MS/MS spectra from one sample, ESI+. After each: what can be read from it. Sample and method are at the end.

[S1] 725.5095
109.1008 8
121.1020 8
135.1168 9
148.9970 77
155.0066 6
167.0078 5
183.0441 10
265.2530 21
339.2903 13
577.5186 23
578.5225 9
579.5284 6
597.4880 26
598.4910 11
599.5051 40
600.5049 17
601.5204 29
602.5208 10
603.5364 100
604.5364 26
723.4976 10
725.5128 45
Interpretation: C41H74O8P+; most likely C41H73O8P as [M+H]+. No structure assigned. This scan alone may not settle the call. (p = 0.84). Elutes at 9.8 min.
Peak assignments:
- 725.5128 C41H74O8P+ precursor
- 603.5364 C39H71O4+
- 601.5204 C39H69O4+
- 599.5051 C39H67O4+
- 597.4880 C39H65O4+
- 577.5186 C37H69O4+
- 339.2903 C21H39O3+
- 265.2530 C18H33O+
- 183.0441 C12H7O2+
- 135.1168 C10H15+
- 121.1020 C9H13+
- 109.1008 C8H13+
Ranked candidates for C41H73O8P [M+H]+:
- CCCCCC=CCC=CCCCCCCCC(=O)OCC(COP(=O)(O)OCC)OC(=O)CCCCCCCC=CCC=CCCCCC: 0.30
- CCC=CCC=CCC=CCCCCCCCCCC(=O)OC(COC(=O)CCCCCCCC=CCCCCCC)COP(=O)(O)OCC: 0.07
- other: 0.63

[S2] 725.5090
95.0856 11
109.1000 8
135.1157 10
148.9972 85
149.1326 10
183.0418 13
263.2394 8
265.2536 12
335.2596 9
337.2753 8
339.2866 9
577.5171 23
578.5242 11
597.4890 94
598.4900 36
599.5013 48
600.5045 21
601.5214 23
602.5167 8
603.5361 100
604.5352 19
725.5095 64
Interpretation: Ion formula C39H75NaO8P+; adduct and structure open. This scan alone may not settle the call. Elutes at 10.0 min.

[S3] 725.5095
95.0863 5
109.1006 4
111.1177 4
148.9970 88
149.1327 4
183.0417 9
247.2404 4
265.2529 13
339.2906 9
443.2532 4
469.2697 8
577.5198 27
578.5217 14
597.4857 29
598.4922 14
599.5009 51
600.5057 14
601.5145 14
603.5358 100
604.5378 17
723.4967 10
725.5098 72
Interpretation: Ion formula C39H75NaO8P+; adduct and structure open. Class: Glycerophospholipids. (p = 0.98). Elutes at 10.6 min.
Peak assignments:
- 725.5098 C39H75NaO8P+ precursor
- 599.5009 C37H68NaO4+
- 577.5198 C37H69O4+
- 469.2697 C23H43NaO6P+
- 443.2532 C21H41NaO6P+
- 265.2529 C18H33O+
- 149.1327 C11H17+
- 148.9970 C2H7NaO4P+
- 111.1177 C8H15+
- 109.1006 C8H13+
- 95.0863 C7H11+

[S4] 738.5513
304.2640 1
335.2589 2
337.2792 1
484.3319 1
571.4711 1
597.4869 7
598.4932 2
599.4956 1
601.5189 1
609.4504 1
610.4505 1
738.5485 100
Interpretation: Tentatively the lipid HexCer 34:1;O3 (C40H77NO9, [M+Na]+). Another ion of the same compound would help confirm this. (p = 0.62). Elutes at 10.1 min.
Peak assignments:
- 738.5485 C40H77NNaO9+ precursor
- 601.5189 C39H69O4+
- 335.2589 C21H35O3+
- 304.2640 C20H34NO+

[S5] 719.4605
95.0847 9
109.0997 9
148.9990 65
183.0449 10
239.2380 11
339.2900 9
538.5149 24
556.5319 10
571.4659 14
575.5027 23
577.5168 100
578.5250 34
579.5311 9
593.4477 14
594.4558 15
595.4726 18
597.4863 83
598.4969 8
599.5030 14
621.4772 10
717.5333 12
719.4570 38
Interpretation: Tentative composition C39H69NaO8P+. Elutes at 10.5 min.

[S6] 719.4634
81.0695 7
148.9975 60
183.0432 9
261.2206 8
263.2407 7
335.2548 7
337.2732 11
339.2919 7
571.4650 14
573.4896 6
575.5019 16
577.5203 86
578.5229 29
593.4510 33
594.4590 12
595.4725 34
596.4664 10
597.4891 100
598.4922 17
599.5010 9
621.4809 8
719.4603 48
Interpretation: Tentative composition C39H69NaO8P+. Elutes at 10.4 min.

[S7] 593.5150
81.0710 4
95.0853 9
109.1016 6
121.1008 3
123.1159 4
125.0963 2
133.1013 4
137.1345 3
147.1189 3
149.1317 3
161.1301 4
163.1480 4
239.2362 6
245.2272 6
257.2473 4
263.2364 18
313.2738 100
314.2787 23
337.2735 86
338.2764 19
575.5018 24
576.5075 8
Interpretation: Tentative composition C37H69O5+. Elutes at 10.6 min.
Peak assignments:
- 337.2735 C21H37O3+
- 313.2738 C19H37O3+
- 263.2364 C18H31O+
- 257.2473 C16H33O2+
- 245.2272 C18H29+
- 239.2362 C16H31O+
- 163.1480 C12H19+
- 123.1159 C9H15+
- 109.1016 C8H13+
- 95.0853 C7H11+

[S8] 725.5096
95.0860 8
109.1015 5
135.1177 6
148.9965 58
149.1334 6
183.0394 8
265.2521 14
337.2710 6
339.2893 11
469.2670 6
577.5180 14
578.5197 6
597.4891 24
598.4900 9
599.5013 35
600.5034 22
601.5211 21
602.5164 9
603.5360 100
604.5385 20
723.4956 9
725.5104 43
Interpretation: C41H74O8P+; most likely C41H73O8P as [M+H]+. No structure assigned. This scan alone may not settle the call. (p = 0.88). Elutes at 9.8 min.
Peak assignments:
- 725.5104 C41H74O8P+ precursor
- 603.5360 C39H71O4+
- 601.5211 C39H69O4+
- 597.4891 C39H65O4+
- 577.5180 C37H69O4+
- 339.2893 C21H39O3+
- 265.2521 C18H33O+
- 149.1334 C11H17+
- 135.1177 C10H15+
- 109.1015 C8H13+
- 95.0860 C7H11+
Ranked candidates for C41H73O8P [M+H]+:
- CCCCCC=CCC=CCCCCCCCC(=O)OCC(COP(=O)(O)OCC)OC(=O)CCCCCCCC=CCC=CCCCCC: 0.30
- CCC=CCC=CCC=CCCCCCCCCCC(=O)OC(COC(=O)CCCCCCCC=CCCCCCC)COP(=O)(O)OCC: 0.07
- other: 0.63

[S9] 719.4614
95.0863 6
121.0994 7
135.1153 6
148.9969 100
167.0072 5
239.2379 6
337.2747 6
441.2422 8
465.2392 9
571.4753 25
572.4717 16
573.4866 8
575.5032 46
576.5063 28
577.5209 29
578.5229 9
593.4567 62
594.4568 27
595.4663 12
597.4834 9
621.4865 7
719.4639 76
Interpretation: Probably PA 36:4, C39H69O8P, as [M+Na]+. Another ion of the same compound would help confirm this. (p = 0.77). Elutes at 9.8 min.
Peak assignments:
- 719.4639 C39H69NaO8P+ precursor
- 621.4865 C39H66NaO4+ (loss of H3PO4)
- 577.5209 C37H69O4+
- 575.5032 C37H67O4+
- 337.2747 C21H37O3+
- 239.2379 C16H31O+
- 167.0072 C2H9NaO5P+
- 148.9969 C2H7NaO4P+
- 95.0863 C7H11+

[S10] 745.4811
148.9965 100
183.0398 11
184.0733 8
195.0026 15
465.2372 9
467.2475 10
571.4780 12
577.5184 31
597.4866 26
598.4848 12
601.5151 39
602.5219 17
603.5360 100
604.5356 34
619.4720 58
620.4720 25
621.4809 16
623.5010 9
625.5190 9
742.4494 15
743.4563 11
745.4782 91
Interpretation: C41H71NaO8P+; most likely C41H71O8P as [M+Na]+. No structure assigned. This scan alone may not settle the call. (p = 0.73). Elutes at 10.0 min.
Peak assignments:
- 745.4782 C41H71NaO8P+ precursor
- 623.5010 C39H68NaO4+
- 603.5360 C39H71O4+
- 465.2372 C23H39NaO6P+
- 195.0026 C3H9NaO6P+
- 148.9965 C2H7NaO4P+
Ranked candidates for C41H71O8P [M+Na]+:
- CCC=CCC=CCC=CCCCCCCCC(=O)OC(COC(=O)CCCCCCCC=CCC=CCCCCC)COP(=O)(O)OCC: 0.30
- CCC=CCC=CCC=CCCCCCCCCCC(=O)OC(COC(=O)CCCCCCCC=CCC=CCCC)COP(=O)(O)OCC: 0.04
- other: 0.66

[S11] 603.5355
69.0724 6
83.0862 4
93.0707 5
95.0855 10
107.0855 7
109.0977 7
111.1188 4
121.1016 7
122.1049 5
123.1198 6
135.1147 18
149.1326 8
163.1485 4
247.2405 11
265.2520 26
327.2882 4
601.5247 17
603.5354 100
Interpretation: Ion formula C39H71O4+; adduct and structure open. Elutes at 10.4 min.

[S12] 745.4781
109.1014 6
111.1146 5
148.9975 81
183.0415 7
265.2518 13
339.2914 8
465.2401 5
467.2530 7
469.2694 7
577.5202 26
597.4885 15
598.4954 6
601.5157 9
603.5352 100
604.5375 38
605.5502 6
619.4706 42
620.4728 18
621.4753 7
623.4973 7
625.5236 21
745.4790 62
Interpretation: C41H71NaO8P+; most likely C41H71O8P as [M+Na]+. No structure assigned. (p = 0.81). Elutes at 10.5 min.
Peak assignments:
- 745.4790 C41H71NaO8P+ precursor
- 603.5352 C39H71O4+
- 597.4885 C39H65O4+
- 577.5202 C37H69O4+
- 469.2694 C23H43NaO6P+
- 467.2530 C23H41NaO6P+
- 465.2401 C25H38O6P+
- 265.2518 C18H33O+
- 148.9975 C2H7NaO4P+
- 109.1014 C8H13+
Ranked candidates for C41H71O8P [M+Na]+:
- CCC=CCC=CCC=CCCCCCCCC(=O)OC(COC(=O)CCCCCCCC=CCC=CCCCCC)COP(=O)(O)OCC: 0.30
- CCC=CCC=CCC=CCCCCCCCCCC(=O)OC(COC(=O)CCCCCCCC=CCC=CCCC)COP(=O)(O)OCC: 0.06
- other: 0.64

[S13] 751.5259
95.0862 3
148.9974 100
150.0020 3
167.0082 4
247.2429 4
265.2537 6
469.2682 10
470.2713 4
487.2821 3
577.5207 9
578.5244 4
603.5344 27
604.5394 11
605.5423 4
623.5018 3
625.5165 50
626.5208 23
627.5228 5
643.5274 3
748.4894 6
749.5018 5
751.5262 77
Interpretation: C41H77NaO8P+; most likely C41H77O8P as [M+Na]+. No structure assigned. Class: Glycerophospholipids. (p = 0.97). Elutes at 10.5 min.
Peak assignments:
- 751.5262 C41H77NaO8P+ precursor
- 577.5207 C37H69O4+
- 469.2682 C23H43NaO6P+
- 265.2537 C18H33O+
- 167.0082 C2H9NaO5P+
- 148.9974 C2H7NaO4P+
Ranked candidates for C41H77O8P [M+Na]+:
- CCCCCCCCC=CCCCCCCCC(=O)OCC(COP(=O)(O)OCC)OC(=O)CCCCCCCC=CCCCCCCCC: 0.30
- CCCCCCCCC=CCCCCCCCC(=O)OCC(COP(=O)(OC)OC)OC(=O)CCCCCCCC=CCCCCCCCC: 0.07
- other: 0.63

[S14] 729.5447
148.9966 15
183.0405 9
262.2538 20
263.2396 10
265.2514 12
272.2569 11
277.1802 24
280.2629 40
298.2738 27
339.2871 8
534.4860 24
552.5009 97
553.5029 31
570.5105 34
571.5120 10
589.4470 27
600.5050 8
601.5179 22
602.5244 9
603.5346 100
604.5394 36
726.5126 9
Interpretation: Tentative composition C41H78O8P+. Another ion of the same compound would help confirm this. Elutes at 9.7 min.

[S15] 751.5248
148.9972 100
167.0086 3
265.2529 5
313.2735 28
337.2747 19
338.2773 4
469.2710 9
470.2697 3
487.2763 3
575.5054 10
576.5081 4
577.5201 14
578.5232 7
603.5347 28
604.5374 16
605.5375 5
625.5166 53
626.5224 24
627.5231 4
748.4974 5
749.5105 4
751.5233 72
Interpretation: C41H77NaO8P+; most likely C41H77O8P as [M+Na]+. No structure assigned. Class: Glycerophospholipids. (p = 0.94). Elutes at 10.6 min.
Peak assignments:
- 751.5233 C41H77NaO8P+ precursor
- 603.5347 C39H71O4+
- 577.5201 C37H69O4+
- 575.5054 C37H67O4+
- 469.2710 C25H42O6P+
- 337.2747 C21H37O3+
- 313.2735 C19H37O3+
- 265.2529 C18H33O+
- 148.9972 C2H7NaO4P+
Ranked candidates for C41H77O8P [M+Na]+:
- CCCCCCCCC=CCCCCCCCC(=O)OCC(COP(=O)(O)OCC)OC(=O)CCCCCCCC=CCCCCCCCC: 0.30
- CCCCCCCCC=CCCCCCCCC(=O)OCC(COP(=O)(OC)OC)OC(=O)CCCCCCCC=CCCCCCCCC: 0.07
- other: 0.63

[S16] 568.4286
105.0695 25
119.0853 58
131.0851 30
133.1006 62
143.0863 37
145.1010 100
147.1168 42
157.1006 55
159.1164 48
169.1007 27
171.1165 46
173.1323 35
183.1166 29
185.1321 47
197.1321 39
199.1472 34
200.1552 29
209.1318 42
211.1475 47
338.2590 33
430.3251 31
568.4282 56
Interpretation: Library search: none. No formula scored well. Low-mass fragments fit 173.1323 C13H17+, 171.1165 C13H15+, 147.1168 C11H15+, 145.1010 C11H13+, 119.0853 C9H11+. Elutes at 9.6 min.

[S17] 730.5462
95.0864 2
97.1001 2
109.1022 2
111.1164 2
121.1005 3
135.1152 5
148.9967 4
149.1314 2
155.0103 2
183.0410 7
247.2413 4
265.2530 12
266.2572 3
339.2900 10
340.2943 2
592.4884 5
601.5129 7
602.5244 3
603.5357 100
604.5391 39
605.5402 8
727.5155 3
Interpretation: Tentative composition C41H78O8P+. What was isolated is the M+1 isotope of that ion. (p = 0.56). Elutes at 10.3 min.

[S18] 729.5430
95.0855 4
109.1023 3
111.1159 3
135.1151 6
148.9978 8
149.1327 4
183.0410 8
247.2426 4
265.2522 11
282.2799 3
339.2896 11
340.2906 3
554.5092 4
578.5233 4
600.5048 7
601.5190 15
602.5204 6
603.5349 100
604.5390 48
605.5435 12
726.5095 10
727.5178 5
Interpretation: C41H78O8P+; most likely C41H77O8P as [M+H]+. No structure assigned. (p = 0.91). Elutes at 9.9 min.
Peak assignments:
- 603.5349 C39H71O4+
- 601.5190 C39H69O4+
- 339.2896 C21H39O3+
- 265.2522 C18H33O+
- 247.2426 C18H31+
- 183.0410 C5H12O5P+
Ranked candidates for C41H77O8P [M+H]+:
- CCCCCC=CCC=CCCCCCCCC(=O)OC(COC(=O)CCCCCCCCCCCCCCCCC)COP(=O)(O)OCC: 0.30
- other: 0.70

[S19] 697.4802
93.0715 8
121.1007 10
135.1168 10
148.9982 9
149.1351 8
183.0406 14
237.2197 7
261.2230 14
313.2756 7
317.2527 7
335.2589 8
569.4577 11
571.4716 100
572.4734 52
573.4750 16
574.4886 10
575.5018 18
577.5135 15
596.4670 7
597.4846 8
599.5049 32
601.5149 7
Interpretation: [M+H]+ of C39H69O8P; a weak lead is CCC=CCC=CCC=CCCCCCCCC(=O)OC(COC(=O)CCCCCCCC=CCCCCCC)COP(=O)(O)OCC or something close to it. Class: Glycerophospholipids. (p = 0.52). Elutes at 10.2 min.
Peak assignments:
- 599.5049 C39H67O4+ (loss of H3PO4)
- 571.4716 C37H63O4+
- 569.4577 C37H61O4+
- 335.2589 C21H35O3+
- 135.1168 C10H15+
- 121.1007 C9H13+
Ranked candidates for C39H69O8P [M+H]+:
- CCC=CCC=CCC=CCCCCCCCC(=O)OC(COC(=O)CCCCCCCC=CCCCCCC)COP(=O)(O)OCC: 0.17
- CCC=CCC=CCC=CCCCCCCCCCC(=O)OC(COC(=O)CCCCCCCC=CCCCC)COP(=O)(O)OCC: 0.06
- CCC=CCC=CCC=CCCCCCCCC(=O)OCC(COP(=O)(O)OCC)OC(=O)CCCCCCCC=CCCCCCC (in silico): 0.04
- other: 0.73

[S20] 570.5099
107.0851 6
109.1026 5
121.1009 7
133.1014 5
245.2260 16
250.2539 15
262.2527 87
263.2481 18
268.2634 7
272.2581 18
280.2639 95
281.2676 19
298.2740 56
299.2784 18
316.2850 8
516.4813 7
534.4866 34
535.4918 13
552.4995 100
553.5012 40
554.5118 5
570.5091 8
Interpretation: C34H68NO5+; most likely C34H67NO5 as [M+H]+. No structure assigned. (p = 0.99). Elutes at 10.3 min.
Peak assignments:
- 570.5091 C34H68NO5+ precursor
- 552.4995 C34H66NO4+ (loss of H2O)
- 316.2850 C18H38NO3+
- 298.2740 C18H36NO2+
- 280.2639 C18H34NO+
- 272.2581 C16H34NO2+
- 268.2634 C17H34NO+
- 262.2527 C18H32N+
- 250.2539 C17H32N+
- 245.2260 C18H29+
- 133.1014 C10H13+
- 121.1009 C9H13+
- 107.0851 C8H11+

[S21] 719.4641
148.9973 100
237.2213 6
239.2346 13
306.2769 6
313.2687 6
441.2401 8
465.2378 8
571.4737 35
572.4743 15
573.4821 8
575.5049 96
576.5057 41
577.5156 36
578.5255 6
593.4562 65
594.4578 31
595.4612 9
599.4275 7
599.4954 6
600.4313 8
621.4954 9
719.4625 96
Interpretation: Probably PA 36:4, C39H69O8P, as [M+Na]+. Another ion of the same compound would help confirm this. (p = 0.80). Elutes at 9.7 min.
Peak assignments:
- 719.4625 C39H69NaO8P+ precursor
- 593.4562 C32H66O7P+
- 575.5049 C37H67O4+
- 571.4737 C37H63O4+
- 465.2378 C23H39NaO6P+
- 441.2401 C23H38O6P+
- 237.2213 C16H29O+
- 148.9973 C2H7NaO4P+

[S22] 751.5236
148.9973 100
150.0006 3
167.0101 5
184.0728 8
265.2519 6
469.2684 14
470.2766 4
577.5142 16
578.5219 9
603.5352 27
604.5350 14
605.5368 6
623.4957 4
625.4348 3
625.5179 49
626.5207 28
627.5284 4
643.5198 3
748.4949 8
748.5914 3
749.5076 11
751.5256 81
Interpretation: C41H77NaO8P+; most likely C41H77O8P as [M+Na]+. No structure assigned. Class: Glycerophospholipids. (p = 0.97). Elutes at 10.1 min.
Peak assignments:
- 751.5256 C41H77NaO8P+ precursor
- 603.5352 C39H71O4+
- 469.2684 C23H43NaO6P+
- 265.2519 C18H33O+
- 148.9973 C2H7NaO4P+
Ranked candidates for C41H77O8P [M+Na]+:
- CCCCCCCCC=CCCCCCCCC(=O)OCC(COP(=O)(O)OCC)OC(=O)CCCCCCCC=CCCCCCCCC: 0.30
- CCCCCCCCC=CCCCCCCCC(=O)OCC(COP(=O)(OC)OC)OC(=O)CCCCCCCC=CCCCCCCCC: 0.07
- other: 0.63

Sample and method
Source given for the study: food metagenome
Mass spectrometer: maXis
Preparation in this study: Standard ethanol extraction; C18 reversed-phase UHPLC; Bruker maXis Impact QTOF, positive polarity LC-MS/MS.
Material: iceberg lettuce
Method: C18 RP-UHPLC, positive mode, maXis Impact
Extract: ethanol
Data set: GFOP - Food - Plate20 fruit/veg
Keywords: Global FoodOmics, GFOP, food, fruit, vegetable, metabolome
